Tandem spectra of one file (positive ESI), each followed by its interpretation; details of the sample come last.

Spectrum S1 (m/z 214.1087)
70.0654 22 C4H8N+ (loss of C7H4N4)
72.0810 19
91.0291 21 C5H3N2+ (loss of C6H9N3)
100.1121 18
122.0714 16 C6H8N3+ (loss of C5H4N2)
132.0560 54 C7H6N3+ (loss of C4H6N2)
133.0637 43 C7H7N3+•
134.0715 24 C7H8N3+ (loss of C4H4N2)
173.0823 69 C9H9N4+ (loss of C2H3N)
174.0779 14 C8H8N5+ (loss of C3H4)
174.0905 100 C9H10N4+•
175.0979 27 C9H11N4+ (loss of C2HN)
192.0197 67
214.1087 36 precursor
Assignment: The ion is C11H12N5+. This scan alone may not settle the call. Retention 7.3 min.

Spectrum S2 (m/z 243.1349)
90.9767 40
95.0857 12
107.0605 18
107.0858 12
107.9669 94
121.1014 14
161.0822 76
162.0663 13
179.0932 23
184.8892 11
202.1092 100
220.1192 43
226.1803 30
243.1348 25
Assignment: The ion is C12H15N6+. This ion alone may not settle the call. Retention 7.2 min.

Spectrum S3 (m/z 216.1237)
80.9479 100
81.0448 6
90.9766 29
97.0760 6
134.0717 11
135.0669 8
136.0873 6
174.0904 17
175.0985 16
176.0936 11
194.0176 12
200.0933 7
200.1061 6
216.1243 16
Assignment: Low-mass fragments fit 136.0873 C7H10N3+, 135.0669 C6H7N4+, 134.0717 C7H8N3+, 97.0760 C5H9N2+, 81.0448 C4H5N2+. Formula: undetermined. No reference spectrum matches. Retention 7.3 min.

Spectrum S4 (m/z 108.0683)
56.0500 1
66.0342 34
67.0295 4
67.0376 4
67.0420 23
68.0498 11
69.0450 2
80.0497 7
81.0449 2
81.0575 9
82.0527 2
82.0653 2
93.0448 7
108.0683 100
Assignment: Neutral losses: HCN to 81.0575. Low-mass fragments fit 93.0448 C5H5N2+, 80.0497 C5H6N+, 68.0498 C4H6N+, 67.0295 C3H3N2+, 66.0342 C4H4N+. Formula: undetermined. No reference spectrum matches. Retention 7.2 min.

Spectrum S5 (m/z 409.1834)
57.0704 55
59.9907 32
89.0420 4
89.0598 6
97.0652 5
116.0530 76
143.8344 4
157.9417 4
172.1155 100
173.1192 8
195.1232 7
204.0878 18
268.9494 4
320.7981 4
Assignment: Best ion formula, uncertain: C16H34KO9+. This ion alone may not settle the call. Much of the strong signal is not assigned to this ion. Retention 7.3 min.

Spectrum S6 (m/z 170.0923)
59.0608 29 C2H7N2+ (loss of C5H5NO2)
70.0654 15 C4H8N+ (loss of C3H4N2O2)
72.0811 15 C4H10N+ (loss of C3H2N2O2)
83.0605 23 C4H7N2+ (loss of C3H5NO2)
84.0808 14 C5H10N+ (loss of C2H2N2O2)
85.0761 12 C4H9N2+ (loss of C3H3NO2)
98.0713 15 C4H8N3+ (loss of C3H4O2)
100.1121 100
110.0714 14 C5H8N3+ (loss of C2H4O2)
111.0918 80 C6H11N2+ (loss of CHNO2)
113.1074 34
124.0872 28 C6H10N3+ (loss of CH2O2)
126.1028 12 C6H12N3+ (loss of CO2)
154.1339 24
Assignment: Ion C7H12N3O2+, likely [M+H]+ of C7H11N3O2; structure open. Retention 7.3 min.
Ranked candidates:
- 1-Methyl-L-histidine, Cn1cnc(CC(N)C(=O)O)c1 as [M+H]+: 0.06
- 3-methylhistidine, C[n+]1c[nH]cc1CC(N)C(=O)O as [M+H]+: 0.06
- 2-(1H-imidazol-5-ylmethylamino)propanoic acid, CC(NCc1cnc[nH]1)C(=O)O as [M+H]+: 0.04
- something else: 0.84

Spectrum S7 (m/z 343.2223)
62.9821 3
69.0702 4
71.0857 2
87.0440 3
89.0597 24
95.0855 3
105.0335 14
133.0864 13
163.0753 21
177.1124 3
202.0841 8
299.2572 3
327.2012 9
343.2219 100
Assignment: Low-mass fragments fit 133.0864 C6H13O3+, 95.0855 C7H11+, 89.0597 C4H9O2+, 87.0440 C4H7O2+, 71.0857 C5H11+, 69.0702 C5H9+. Often a marker: 133.0864 (polyethylene glycol unit), 89.0597 (polyethylene glycol unit); isomers are possible. Tentative formulas, best first: C17H31N2O5+, score 0.32. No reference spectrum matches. Retention 7.1 min.

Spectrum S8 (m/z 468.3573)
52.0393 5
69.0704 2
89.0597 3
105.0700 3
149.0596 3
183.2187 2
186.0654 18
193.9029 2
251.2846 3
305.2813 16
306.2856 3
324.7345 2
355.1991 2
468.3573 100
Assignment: Low-mass fragments fit 105.0700 C8H9+, 89.0597 C4H9O2+, 69.0704 C5H9+. Often a marker: 89.0597 (polyethylene glycol unit); isomers are possible. Formula: undetermined. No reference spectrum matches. Retention 7.3 min.

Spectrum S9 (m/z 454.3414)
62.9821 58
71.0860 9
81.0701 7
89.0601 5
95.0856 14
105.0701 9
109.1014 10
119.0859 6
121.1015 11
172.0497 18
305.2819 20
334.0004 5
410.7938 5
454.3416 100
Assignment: Low-mass fragments fit 121.1015 C9H13+, 119.0859 C9H11+, 109.1014 C8H13+, 105.0701 C8H9+, 95.0856 C7H11+, 89.0601 C4H9O2+, 81.0701 C6H9+, 71.0860 C5H11+. Formula: undetermined. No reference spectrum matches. Retention 7.1 min.

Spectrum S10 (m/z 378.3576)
57.0703 100 C4H9+
58.0737 6
59.0496 37 C3H7O+
71.0858 80 C5H11+
85.1012 51 C6H13+
89.0598 12
99.1169 8 C7H15+
117.0910 15 C6H13O2+
151.0965 7 C6H15O4+
185.0110 9
189.0057 6
227.2371 7
337.1831 9
339.1832 8
Assignment: [M+NH4]+ of C21H44O4; a weak lead is 1-[1-(1-dodecoxypropan-2-yloxy)propan-2-yloxy]propan-2-ol, CCCCCCCCCCCCOCC(C)OCC(C)OCC(C)O or something close to it. Likely class: Organooxygen compounds. Retention 7.1 min.
Ranked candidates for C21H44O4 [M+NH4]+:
- 1-[1-(1-dodecoxypropan-2-yloxy)propan-2-yloxy]propan-2-ol, CCCCCCCCCCCCOCC(C)OCC(C)OCC(C)O: 0.67
- 2-[2-(2-dodecoxypropoxy)propoxy]propan-1-ol, CCCCCCCCCCCCOC(C)COC(C)COC(C)CO: 0.08
- something else: 0.25

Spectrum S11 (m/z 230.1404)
107.0605 5 C6H7N2+ (loss of C6H9N3)
110.0715 7 C5H8N3+ (loss of C7H8N2)
122.0717 5 C6H8N3+ (loss of C6H8N2)
147.0669 9 C7H7N4+ (loss of C5H9N)
148.0869 15 C8H10N3+ (loss of C4H6N2)
149.0823 8 C7H9N4+ (loss of C5H7N)
184.8892 7
187.0990 6
188.0932 10 C9H10N5+ (loss of C3H6)
188.1063 18 C10H12N4+•
189.1145 14 C10H13N4+ (loss of C2H3N)
190.1087 8 C9H12N5+ (loss of C3H4)
195.1384 6
230.1400 100 precursor
Assignment: Best ion formula, uncertain: C12H16N5+. This scan alone may not settle the call. Retention 7.3 min.

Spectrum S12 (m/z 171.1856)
55.0547 5 C4H7+ (loss of C6H16N2)
59.0609 5 C2H7N2+ (loss of C8H16)
72.0446 7
72.0811 7 C4H10N+ (loss of C6H13N)
85.0761 6 C4H9N2+ (loss of C6H14)
89.0710 10
100.1121 100 C6H14N+ (loss of C4H9N)
110.0714 5
111.0919 10
113.1074 31 C6H13N2+ (loss of C4H10)
126.1030 7
128.1437 10 C8H18N+ (loss of C2H5N)
132.0561 6
154.1339 16
Assignment: Ion C10H23N2+, likely [M+H]+ of C10H22N2; structure open. Retention 7.1 min.

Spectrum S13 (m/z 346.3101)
55.0546 4 C4H7+
67.0546 5 C5H7+
69.0702 10 C5H9+
79.0544 5 C6H7+
81.0335 4 C5H5O+
81.0700 5 C6H9+
84.0808 5 C5H10N+
86.0965 15 C5H12N+
95.0854 6 C7H11+
107.0857 3 C8H11+
112.0758 14 C6H10NO+
121.1014 4 C9H13+
135.1171 3 C10H15+
346.3104 100 precursor
Assignment: Ion C23H40NO+, likely [M+H]+ of C23H39NO; structure open. Likely class: Piperidines. Retention 7.4 min.

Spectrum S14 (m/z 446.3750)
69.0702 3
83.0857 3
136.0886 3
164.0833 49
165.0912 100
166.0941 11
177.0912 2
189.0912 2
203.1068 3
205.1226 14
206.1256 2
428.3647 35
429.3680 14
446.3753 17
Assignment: Neutral losses: H2O to 428.3647. Tentative formulas, best first: C27H48N3O2+, score 0.67. If right, neutral C27H47N3O2, [M+H]+. If C27H48N3O2+: fragments: 428.3647 C27H46N3O+, 205.1226 C13H17O2+, 165.0912 C10H13O2+. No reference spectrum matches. Retention 7.4 min.

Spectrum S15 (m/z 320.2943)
67.0546 3 C5H7+
69.0702 7 C5H9+
81.0336 6 C5H5O+
81.0700 4 C6H9+
83.0857 2 C6H11+
86.0965 11 C5H12N+
95.0491 3 C6H7O+
95.0855 3 C7H11+
107.0855 2 C8H11+
109.1012 2 C8H13+
112.0758 7 C6H10NO+
184.8893 20
184.9798 2
320.2947 100 precursor
Assignment: The ion is C21H38NO+. Likely class: Piperidines. Retention 7.2 min.

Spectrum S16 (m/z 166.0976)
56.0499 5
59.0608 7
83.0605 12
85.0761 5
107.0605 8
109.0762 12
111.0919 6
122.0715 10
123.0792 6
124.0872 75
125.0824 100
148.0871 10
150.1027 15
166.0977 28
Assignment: The ion is C8H12N3O+. This scan alone may not settle the call. Retention 7.2 min.

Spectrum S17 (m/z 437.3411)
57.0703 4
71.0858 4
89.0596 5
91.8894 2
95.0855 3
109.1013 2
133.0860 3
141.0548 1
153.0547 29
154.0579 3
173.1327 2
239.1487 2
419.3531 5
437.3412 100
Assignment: Best ion formula, uncertain: C30H45O2+. This scan alone may not settle the call. Retention 7.3 min.

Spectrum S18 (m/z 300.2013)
57.0704 12 C4H9+
69.0703 11 C5H9+
71.0858 10 C5H11+
81.0701 9 C6H9+
83.0858 9 C6H11+
89.0597 100 C4H9O2+ from *CCOCCO
91.8874 11
91.8899 10
95.0857 11 C7H11+
121.1012 9 C9H13+ (loss of C3H17NO7)
133.0862 53 C6H13O3+ from *CCOCCOCCO
164.9303 8
177.1123 13
283.1746 37 C12H27O7+ (loss of NH3)
Assignment: Likely Hexaethylene glycol, OCCOCCOCCOCCOCCOCCO (C12H26O7, [M+NH4]+). Likely class: Organooxygen compounds. Retention 7.3 min.
Ranked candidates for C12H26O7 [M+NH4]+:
- Hexaethylene glycol, OCCOCCOCCOCCOCCOCCO: 0.74
- something else: 0.26

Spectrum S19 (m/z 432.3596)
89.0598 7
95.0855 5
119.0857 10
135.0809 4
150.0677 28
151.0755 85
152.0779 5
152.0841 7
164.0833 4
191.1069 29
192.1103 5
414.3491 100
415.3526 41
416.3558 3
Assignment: Neutral losses: H2O to 414.3491. Low-mass fragments fit 151.0755 C9H11O2+, 119.0857 C9H11+, 95.0855 C7H11+, 89.0598 C4H9O2+. Formula: undetermined. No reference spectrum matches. Retention 7.1 min.

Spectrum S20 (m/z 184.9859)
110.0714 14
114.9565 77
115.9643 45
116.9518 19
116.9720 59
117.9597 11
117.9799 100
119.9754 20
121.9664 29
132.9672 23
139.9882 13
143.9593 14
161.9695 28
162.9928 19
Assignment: Reads as inorganic or metal-containing ion. This scan alone may not settle the call. Retention 7.2 min.

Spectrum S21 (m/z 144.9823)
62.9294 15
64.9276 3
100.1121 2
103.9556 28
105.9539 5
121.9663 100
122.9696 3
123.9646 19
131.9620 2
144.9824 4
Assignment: Reads as inorganic or metal-containing ion. Retention 7.3 min.

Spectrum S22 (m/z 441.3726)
69.0702 4 C5H9+
81.0699 7 C6H9+
95.0856 12 C7H11+
107.0856 6 C8H11+
109.1012 7 C8H13+
121.1014 8 C9H13+
123.1168 5 C9H15+
133.1013 4 C10H13+
135.1169 7 C10H15+
149.0960 7 C10H13O+
149.1326 5 C11H17+
165.0908 5 C10H13O2+
233.1900 4 C16H25O+
441.3727 100 precursor
Assignment: [M+H]+ of C30H48O2; a weak lead is 11-oxo-alpha-amyrin, CC1CCC2(C)CCC3(C)C(=CC(=O)C4C5(C)CCC(O)C(C)(C)C5CCC43C)C2C1C or something close to it. Likely class: Prenol lipids. Retention 7.4 min.
Ranked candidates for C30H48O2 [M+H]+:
- 11-oxo-alpha-amyrin, CC1CCC2(C)CCC3(C)C(=CC(=O)C4C5(C)CCC(O)C(C)(C)C5CCC43C)C2C1C: 0.22
- 11-oxo-beta-amyrin, CC1(C)CCC2(C)CCC3(C)C(=CC(=O)C4C5(C)CCC(O)C(C)(C)C5CCC43C)C2C1: 0.18
- something else: 0.60

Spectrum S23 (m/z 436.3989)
57.0340 8 C3H5O+
57.0704 90 C4H9+
59.0496 52 C3H7O+
71.0858 100 C5H11+
85.1012 55 C6H13+
87.0441 6 C4H7O2+
89.0598 34
99.1170 9 C7H15+
117.0910 13 C6H13O2+
133.0864 19
149.0596 7
227.2361 6
285.2789 7
353.7834 6
Assignment: [M+NH4]+ of C24H50O5; a weak lead is CCCCCCCCCCCCOCC(C)OCC(C)OCC(C)OCC(C)O or something close to it. Likely class: Organooxygen compounds. Retention 7.3 min.
Ranked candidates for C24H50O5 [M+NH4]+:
- CCCCCCCCCCCCOCC(C)OCC(C)OCC(C)OCC(C)O: 0.56
- 2-[2-[2-(2-dodecoxypropoxy)propoxy]propoxy]propan-1-ol, CCCCCCCCCCCCOC(C)COC(C)COC(C)COC(C)CO: 0.21
- something else: 0.23

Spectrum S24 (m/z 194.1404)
70.0654 41 C4H8N+ (loss of C5H8N4)
85.0761 26 C4H9N2+ (loss of C5H7N3)
89.0597 100
97.0761 26 C5H9N2+ (loss of C4H7N3)
109.0762 29 C6H9N2+ (loss of C3H7N3)
110.0714 43 C5H8N3+ (loss of C4H8N2)
111.0918 59 C6H11N2+ (loss of C3H5N3)
112.0871 51 C5H10N3+ (loss of C4H6N2)
136.0872 66 C7H10N3+ (loss of C2H6N2)
151.0979 63 C7H11N4+ (loss of C2H5N)
152.1182 31 C8H14N3+ (loss of CH2N2)
153.1137 57 C7H13N4+ (loss of C2H3N)
177.1135 29
194.1406 61 precursor
Assignment: Best ion formula, uncertain: C9H16N5+. This scan alone may not settle the call. Retention 7.4 min.

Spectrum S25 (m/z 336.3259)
55.0547 12 C4H7+
57.0703 33 C4H9+
69.0702 16 C5H9+
74.0967 13 C4H12N+
81.0701 17 C6H9+
83.0857 27 C6H11+
89.0596 10
90.9768 28
91.8889 10
95.0856 25 C7H11+
109.1015 11 C8H13+
123.1170 12 C9H15+
158.9642 15
336.3263 100 precursor
Assignment: Best ion formula, uncertain: C22H42NO+. Retention 7.2 min.

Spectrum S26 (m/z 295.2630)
67.0546 46 C5H7+
69.0702 89 C5H9+
81.0700 100 C6H9+
83.0856 73 C6H11+
90.9766 47
95.0855 85 C7H11+
97.1012 82 C7H13+ (loss of C12H22O2)
109.1013 68 C8H13+ (loss of C11H22O2)
121.1013 38 C9H13+ (loss of C10H22O2)
123.1170 39 C9H15+ (loss of C10H20O2)
133.1015 41 C10H13+ (loss of C9H22O2)
161.1323 38 C12H17+ (loss of C7H18O2)
245.2263 94 C18H29+ (loss of CH6O2)
263.2370 74 C18H31O+ (loss of CH4O)
Assignment: Tentatively the lipid FA 18:1;O methyl ester (C19H36O3, [M+H-H2O]+). Retention 7.4 min.

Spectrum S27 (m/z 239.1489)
57.0703 27 C4H9+ (loss of C6H14O6)
71.0858 16 C5H11+ (loss of C5H12O6)
73.0287 33 C3H5O2+ (loss of C7H18O4)
83.0856 22 C6H11+ (loss of C4H12O6)
89.0597 100 C4H9O2+ (loss of C6H14O4)
90.9767 17
95.0855 16 C7H11+ (loss of C3H12O6)
100.1121 53
105.0336 19 C7H5O+ (loss of C3H18O5)
123.0804 32 C8H11O+ (loss of C2H12O5)
126.1279 16
133.0864 36 C6H13O3+ (loss of C4H10O3)
167.1544 23
195.1235 20 C8H19O5+ (loss of C2H4O)
Assignment: Best ion formula, uncertain: C10H23O6+. Retention 7.1 min.
Ranked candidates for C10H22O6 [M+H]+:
- pentaethylene glycol, OCCOCCOCCOCCOCCO: 0.43
- something else: 0.57

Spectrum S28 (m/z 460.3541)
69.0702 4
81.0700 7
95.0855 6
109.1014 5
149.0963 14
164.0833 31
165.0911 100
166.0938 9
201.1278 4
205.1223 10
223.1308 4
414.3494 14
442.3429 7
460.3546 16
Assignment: Neutral losses: CH2O2 to 414.3494. Tentative formulas, best first: C27H46N3O3+, score 0.57; C25H51NO4P+, score 0.30. If right, neutral C27H45N3O3, [M+H]+. If C27H46N3O3+: fragment formulas: 442.3429 C27H44N3O2+, 414.3494 C26H44N3O+, 205.1223 C13H17O2+, 201.1278 C14H17O+, 165.0911 C10H13O2+, 149.0963 C10H13O+, 109.1014 C8H13+, 95.0855 C7H11+, 81.0700 C6H9+, 69.0702 C5H9+. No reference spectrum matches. Retention 7.1 min.

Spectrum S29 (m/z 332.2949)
55.0547 5 C4H7+
67.0545 5 C5H7+
69.0701 4 C5H9+
70.0654 4 C4H8N+
72.0811 8 C4H10N+
81.0700 6 C6H9+
95.0856 5 C7H11+
97.0649 4 C6H9O+
98.0601 19 C5H8NO+
109.1014 4 C8H13+
128.9536 3
149.0599 34
150.0636 3
332.2948 100 precursor
Assignment: Best ion formula, uncertain: C22H38NO+. Retention 7.2 min.

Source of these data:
Species: Homo sapiens
Mass spectrometer: Q Exactive
Study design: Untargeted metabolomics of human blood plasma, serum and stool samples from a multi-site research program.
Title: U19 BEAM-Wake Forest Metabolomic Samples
Keywords: Serum, Plasma, Fecal
